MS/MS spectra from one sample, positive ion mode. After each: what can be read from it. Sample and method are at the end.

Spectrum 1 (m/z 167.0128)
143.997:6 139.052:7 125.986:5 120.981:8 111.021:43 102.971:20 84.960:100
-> Likely inorganic or metal-containing ion. (p = 0.80). Retention 8.7 min.

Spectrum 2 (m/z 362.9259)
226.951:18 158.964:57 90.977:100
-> Likely inorganic or metal-containing ion. (p = 0.80). Retention 8.6 min.

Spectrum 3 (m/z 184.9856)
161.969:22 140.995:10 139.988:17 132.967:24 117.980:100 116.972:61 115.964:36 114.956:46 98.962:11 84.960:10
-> Likely inorganic or metal-containing ion. (p = 0.80). Retention 8.6 min.

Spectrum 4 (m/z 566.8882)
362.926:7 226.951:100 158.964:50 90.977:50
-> Likely inorganic or metal-containing ion. (p = 0.80). Retention 9.1 min.

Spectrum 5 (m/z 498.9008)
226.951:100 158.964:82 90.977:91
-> Reads as salt cluster ion (C7H3O10F6Na6+). (p = 0.96). Retention 9.4 min.

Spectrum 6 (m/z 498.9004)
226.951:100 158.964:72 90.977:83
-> Reads as salt cluster ion (C7H3O10F6Na6+). (p = 0.96). Retention 9.2 min.

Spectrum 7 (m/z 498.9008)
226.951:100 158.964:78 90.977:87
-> Reads as salt cluster ion (C7H3O10F6Na6+). (p = 0.96). Retention 8.7 min.

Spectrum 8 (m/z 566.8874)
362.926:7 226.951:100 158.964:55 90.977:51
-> Likely inorganic or metal-containing ion. (p = 0.80). Retention 9.5 min.

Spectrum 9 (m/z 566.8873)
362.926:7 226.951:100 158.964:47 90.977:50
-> Likely inorganic or metal-containing ion. (p = 0.80). Retention 9.3 min.

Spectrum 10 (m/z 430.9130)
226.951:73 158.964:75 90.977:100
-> Reads as salt cluster ion (C6H6O12Na7+). (p = 0.84). Retention 9.4 min.

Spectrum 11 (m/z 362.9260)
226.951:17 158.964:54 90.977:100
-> Reads as salt cluster ion (C5H5O10Na6+). (p = 0.94). Retention 8.7 min.

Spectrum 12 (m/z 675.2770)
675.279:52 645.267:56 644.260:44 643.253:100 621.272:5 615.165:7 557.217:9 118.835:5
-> Precursor loses CH2O to 645.267, CH4O to 643.253. Formula candidates: C36H44NaO11+ (score 0.53, explains 86%). The first would be C36H44O11 as [M+Na]+. Assuming C36H44NaO11+: assigned ions: 645.267 C35H42NaO10+, 643.253 C35H40NaO10+, 621.272 C35H41O10+. Retention 9.4 min.

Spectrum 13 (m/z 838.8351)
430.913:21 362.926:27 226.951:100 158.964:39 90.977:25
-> Reads as salt cluster ion (C12H8O20F6Na11+). This scan alone may not settle the call. (p = 0.75). Retention 9.2 min.

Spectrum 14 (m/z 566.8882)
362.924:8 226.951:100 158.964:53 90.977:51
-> Likely inorganic or metal-containing ion. (p = 0.80). Retention 9.0 min.

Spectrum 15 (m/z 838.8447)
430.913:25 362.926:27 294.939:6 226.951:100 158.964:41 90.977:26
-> Reads as salt cluster ion (C12H8O20F6Na11+). (p = 0.89). Retention 9.4 min.

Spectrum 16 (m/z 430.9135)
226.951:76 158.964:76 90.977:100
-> Reads as salt cluster ion (C6H6O12Na7+). (p = 0.84). Retention 8.7 min.

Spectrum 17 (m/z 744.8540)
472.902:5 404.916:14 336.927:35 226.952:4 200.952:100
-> Reads as salt cluster ion (C8H13O22PNa11+). (p = 0.62). Retention 9.5 min.

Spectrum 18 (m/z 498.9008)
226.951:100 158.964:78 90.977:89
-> Reads as salt cluster ion (C7H3O10F6Na6+). (p = 0.96). Retention 9.1 min.

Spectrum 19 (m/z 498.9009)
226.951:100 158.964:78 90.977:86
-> Reads as salt cluster ion (C7H3O10F6Na6+). (p = 0.96). Retention 9.0 min.

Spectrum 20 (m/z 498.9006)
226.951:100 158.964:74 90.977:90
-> Reads as salt cluster ion (C7H3O10F6Na6+). (p = 0.96). Retention 8.9 min.

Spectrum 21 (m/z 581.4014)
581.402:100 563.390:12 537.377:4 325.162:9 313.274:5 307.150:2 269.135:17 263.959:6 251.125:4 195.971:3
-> Ion formula C31H58NaO8+; adduct and structure open. Retention 9.0 min.

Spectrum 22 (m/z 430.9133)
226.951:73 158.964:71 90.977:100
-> Reads as salt cluster ion (C6H6O12Na7+). (p = 0.84). Retention 8.8 min.

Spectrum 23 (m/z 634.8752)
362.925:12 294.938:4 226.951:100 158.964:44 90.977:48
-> Likely inorganic or metal-containing ion. (p = 0.80). Retention 9.3 min.

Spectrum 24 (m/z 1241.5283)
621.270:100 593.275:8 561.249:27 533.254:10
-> Ion formula probably C72H73N8O12+. Some main peaks are unassigned, so the spectrum may be mixed. Retention 9.4 min.

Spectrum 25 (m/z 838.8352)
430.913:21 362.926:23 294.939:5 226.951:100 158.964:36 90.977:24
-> Reads as salt cluster ion (C12H8O20F6Na11+). This scan alone may not settle the call. (p = 0.83). Retention 9.5 min.

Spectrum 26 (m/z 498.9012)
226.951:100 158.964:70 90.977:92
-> Reads as salt cluster ion (C7H3O10F6Na6+). (p = 0.96). Retention 8.6 min.

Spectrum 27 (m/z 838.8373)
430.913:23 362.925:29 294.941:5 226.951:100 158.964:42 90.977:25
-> Reads as salt cluster ion (C12H8O20F6Na11+). This scan alone may not settle the call. (p = 0.88). Retention 9.5 min.

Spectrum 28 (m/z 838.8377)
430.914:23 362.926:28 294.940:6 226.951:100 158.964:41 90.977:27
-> Reads as salt cluster ion (C12H8O20F6Na11+). This scan alone may not settle the call. (p = 0.88). Retention 9.3 min.

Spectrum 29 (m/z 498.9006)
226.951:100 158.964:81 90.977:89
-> Reads as salt cluster ion (C7H3O10F6Na6+). (p = 0.96). Retention 8.8 min.

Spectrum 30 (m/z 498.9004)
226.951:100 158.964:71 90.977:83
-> Reads as salt cluster ion (C7H3O10F6Na6+). (p = 0.96). Retention 9.5 min.

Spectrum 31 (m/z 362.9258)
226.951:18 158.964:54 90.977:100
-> Likely inorganic or metal-containing ion. (p = 0.80). Retention 8.9 min.

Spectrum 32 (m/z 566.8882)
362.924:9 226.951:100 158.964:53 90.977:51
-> Likely inorganic or metal-containing ion. (p = 0.80). Retention 9.2 min.

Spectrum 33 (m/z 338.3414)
338.341:100[precursor] 321.314:33 303.305:31[C22H39+ (loss of H2O + NH3)] 135.117:22[C10H15+] 111.081:21[C7H11O+] 109.102:25[C8H13+] 97.102:46[C7H13+] 95.086:33[C7H11+] 83.086:36[C6H11+] 81.070:34[C6H9+]
-> Ion C22H44NO+, likely [M+H]+ of C22H43NO; structure open. Class: Fatty Acyls. (p = 0.96). Retention 9.5 min.

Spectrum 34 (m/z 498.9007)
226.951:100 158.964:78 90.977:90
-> Reads as salt cluster ion (C7H3O10F6Na6+). (p = 0.96). Retention 9.2 min.

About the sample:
Source: Stachytarpheta cayennensis
MS platform: Q Exactive
Sample metadata: material: plant; method: C18 reverse phase, positive mode, Q Exactive; latitude and longitude as deposited: 21.62 N, 158.02 W; extract: methanol-water (4:1)
Dataset: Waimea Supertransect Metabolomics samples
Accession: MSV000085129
